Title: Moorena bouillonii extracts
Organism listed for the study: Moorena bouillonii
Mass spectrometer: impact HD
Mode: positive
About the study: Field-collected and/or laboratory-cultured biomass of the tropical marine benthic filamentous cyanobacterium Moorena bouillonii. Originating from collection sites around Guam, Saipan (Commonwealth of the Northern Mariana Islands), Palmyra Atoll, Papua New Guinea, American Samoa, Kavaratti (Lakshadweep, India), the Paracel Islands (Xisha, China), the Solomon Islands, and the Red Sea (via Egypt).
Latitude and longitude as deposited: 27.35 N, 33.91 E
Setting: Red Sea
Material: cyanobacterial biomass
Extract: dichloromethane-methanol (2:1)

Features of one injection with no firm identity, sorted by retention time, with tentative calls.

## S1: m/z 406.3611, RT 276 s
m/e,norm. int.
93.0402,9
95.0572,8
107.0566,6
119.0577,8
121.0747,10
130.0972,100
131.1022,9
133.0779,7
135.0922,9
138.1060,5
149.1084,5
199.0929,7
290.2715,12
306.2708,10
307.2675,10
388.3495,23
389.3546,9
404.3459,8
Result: Neutral losses: H2O to 388.3495. Low-mass fragments fit 135.0922 C8H11N2+, 130.0972 C5H12N3O+.

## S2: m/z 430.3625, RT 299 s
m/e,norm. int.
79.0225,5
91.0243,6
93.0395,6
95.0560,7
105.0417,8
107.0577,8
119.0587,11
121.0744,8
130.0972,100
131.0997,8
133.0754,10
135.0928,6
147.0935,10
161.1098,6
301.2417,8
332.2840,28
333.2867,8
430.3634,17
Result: Low-mass fragments fit 133.0754 C8H9N2+, 130.0972 C5H12N3O+.

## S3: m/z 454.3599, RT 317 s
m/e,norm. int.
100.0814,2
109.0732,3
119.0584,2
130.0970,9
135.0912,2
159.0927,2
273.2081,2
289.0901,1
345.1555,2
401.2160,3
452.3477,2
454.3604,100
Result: Low-mass fragments fit 135.0912 C8H11N2+, 130.0970 C5H12N3O+.

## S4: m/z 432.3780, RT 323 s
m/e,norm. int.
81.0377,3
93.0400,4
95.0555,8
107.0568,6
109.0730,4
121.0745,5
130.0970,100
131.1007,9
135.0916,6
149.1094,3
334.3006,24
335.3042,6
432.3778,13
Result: Low-mass fragments fit 135.0916 C8H11N2+, 130.0970 C5H12N3O+.

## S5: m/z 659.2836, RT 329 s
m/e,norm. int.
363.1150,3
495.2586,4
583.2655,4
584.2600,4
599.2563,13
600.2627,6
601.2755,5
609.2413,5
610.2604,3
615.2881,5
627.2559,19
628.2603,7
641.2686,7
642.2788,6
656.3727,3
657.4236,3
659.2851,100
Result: Best ion formula, uncertain: C36H44NaO10+. This scan alone may not settle the call.

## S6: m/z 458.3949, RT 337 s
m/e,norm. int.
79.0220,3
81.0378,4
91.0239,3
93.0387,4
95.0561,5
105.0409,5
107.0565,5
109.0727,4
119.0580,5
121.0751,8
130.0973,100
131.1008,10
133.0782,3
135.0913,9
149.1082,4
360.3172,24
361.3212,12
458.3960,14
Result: Low-mass fragments fit 135.0913 C8H11N2+, 130.0973 C5H12N3O+.

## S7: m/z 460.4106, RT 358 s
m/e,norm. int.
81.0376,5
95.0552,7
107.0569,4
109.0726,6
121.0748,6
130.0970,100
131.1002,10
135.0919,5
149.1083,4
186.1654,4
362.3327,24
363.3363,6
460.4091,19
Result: Low-mass fragments fit 135.0919 C8H11N2+, 130.0970 C5H12N3O+.

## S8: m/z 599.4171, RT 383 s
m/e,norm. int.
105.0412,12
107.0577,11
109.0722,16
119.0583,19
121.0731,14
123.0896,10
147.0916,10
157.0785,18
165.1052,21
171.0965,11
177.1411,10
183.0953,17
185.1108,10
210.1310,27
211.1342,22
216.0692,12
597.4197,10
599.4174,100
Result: Low-mass fragments fit 147.0916 C9H11N2+.

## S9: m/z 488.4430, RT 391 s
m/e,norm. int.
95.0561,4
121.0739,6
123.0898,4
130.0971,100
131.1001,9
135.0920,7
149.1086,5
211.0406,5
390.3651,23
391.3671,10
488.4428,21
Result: Low-mass fragments fit 135.0920 C8H11N2+, 130.0971 C5H12N3O+.

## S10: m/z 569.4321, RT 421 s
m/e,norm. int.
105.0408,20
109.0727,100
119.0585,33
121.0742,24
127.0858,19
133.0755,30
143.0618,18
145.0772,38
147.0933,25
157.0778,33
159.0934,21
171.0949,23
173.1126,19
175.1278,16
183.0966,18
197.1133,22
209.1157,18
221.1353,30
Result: Low-mass fragments fit 133.0755 C8H9N2+.

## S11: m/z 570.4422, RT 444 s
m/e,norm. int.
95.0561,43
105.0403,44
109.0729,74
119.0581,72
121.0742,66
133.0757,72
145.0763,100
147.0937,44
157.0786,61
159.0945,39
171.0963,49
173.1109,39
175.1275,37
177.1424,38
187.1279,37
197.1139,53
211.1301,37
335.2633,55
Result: Low-mass fragments fit 145.0763 C9H9N2+, 133.0757 C8H9N2+.

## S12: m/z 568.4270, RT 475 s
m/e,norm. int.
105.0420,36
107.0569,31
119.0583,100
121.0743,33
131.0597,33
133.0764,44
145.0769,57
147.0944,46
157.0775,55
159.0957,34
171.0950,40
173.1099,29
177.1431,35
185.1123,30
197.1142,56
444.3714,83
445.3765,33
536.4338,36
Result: Low-mass fragments fit 133.0764 C8H9N2+.

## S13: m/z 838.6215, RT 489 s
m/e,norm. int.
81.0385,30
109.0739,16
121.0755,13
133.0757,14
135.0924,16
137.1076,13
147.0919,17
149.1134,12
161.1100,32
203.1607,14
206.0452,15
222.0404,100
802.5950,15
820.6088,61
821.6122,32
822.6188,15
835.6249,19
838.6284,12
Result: Neutral losses: H2O to 820.6088. Low-mass fragments fit 147.0919 C9H11N2+, 137.1076 C8H13N2+, 133.0757 C8H9N2+, 121.0755 C7H9N2+.

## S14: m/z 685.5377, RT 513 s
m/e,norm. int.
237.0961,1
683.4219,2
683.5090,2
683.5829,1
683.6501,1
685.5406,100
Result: Reads as inorganic or metal-containing ion. (p = 0.65)
